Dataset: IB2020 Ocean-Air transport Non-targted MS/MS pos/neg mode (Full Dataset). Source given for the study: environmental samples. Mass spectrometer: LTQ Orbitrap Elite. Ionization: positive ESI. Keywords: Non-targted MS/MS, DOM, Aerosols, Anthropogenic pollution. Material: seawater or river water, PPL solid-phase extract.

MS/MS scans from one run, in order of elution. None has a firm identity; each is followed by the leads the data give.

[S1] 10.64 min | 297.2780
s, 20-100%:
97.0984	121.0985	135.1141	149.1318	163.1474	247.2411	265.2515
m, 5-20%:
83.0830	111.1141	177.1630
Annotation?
Neutral losses: CH4O to 265.2515. Ion formula C19H37O2+; adduct and structure open. A better scan would help confirm this.

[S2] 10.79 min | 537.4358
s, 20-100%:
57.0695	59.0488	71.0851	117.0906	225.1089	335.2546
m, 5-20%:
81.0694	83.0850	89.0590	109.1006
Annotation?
C29H61O8+; most likely C29H60O8 as [M+H]+. No structure assigned. Likely class: Organooxygen compounds. A better scan would help confirm this.
Structure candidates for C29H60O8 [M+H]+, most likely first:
0.10 CCCCCCCCOCC(C)OCC(C)OCC(C)OCC(C)OCC(C)OCC(C)OCC(C)O (in silico)
0.90 other

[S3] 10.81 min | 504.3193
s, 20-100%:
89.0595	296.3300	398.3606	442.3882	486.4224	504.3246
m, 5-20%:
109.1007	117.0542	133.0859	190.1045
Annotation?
Likely siloxane background ion. A better scan would help confirm this.

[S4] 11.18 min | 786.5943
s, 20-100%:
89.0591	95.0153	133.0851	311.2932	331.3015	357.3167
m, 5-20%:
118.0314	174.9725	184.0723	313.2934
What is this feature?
Tentatively CCCCCCCCCCCCCCCCCC(=O)OCCOCCOCCOCCOCCOCCOCCOCCOCCOCCOCCO or a related isomer (C40H80O13, [M+NH4]+). A better scan would help confirm this.
Structure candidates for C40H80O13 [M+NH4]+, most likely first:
0.62 CCCCCCCCCCCCCCCCCC(=O)OCCOCCOCCOCCOCCOCCOCCOCCOCCOCCOCCO
0.38 other

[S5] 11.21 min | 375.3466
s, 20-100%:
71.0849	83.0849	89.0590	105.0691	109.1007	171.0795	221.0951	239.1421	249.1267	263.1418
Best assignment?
Fragment formulas: 109.1007 C8H13+, 105.0691 C8H9+, 83.0849 C6H11+, 71.0849 C5H11+. Best ion formula, uncertain: C22H47O4+.

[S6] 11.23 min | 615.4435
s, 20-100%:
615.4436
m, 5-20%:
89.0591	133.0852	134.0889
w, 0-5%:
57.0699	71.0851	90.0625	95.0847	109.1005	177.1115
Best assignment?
C32H64NaO9+; most likely C32H64O9 as [M+Na]+. No structure assigned. This ion alone may not settle the call.

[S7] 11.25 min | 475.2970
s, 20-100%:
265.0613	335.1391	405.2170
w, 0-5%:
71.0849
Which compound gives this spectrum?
Best ion formula, uncertain: C28H44O4P+. Likely class: Organic phosphoric acids and derivatives.

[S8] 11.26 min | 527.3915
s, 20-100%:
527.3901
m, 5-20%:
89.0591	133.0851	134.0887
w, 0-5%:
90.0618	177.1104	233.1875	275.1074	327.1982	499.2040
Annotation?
Low-mass fragments fit 133.0851 C6H13O3+, 89.0591 C4H9O2+. Possible markers: 133.0851 (polyethylene glycol unit), 89.0591 (polyethylene glycol unit).
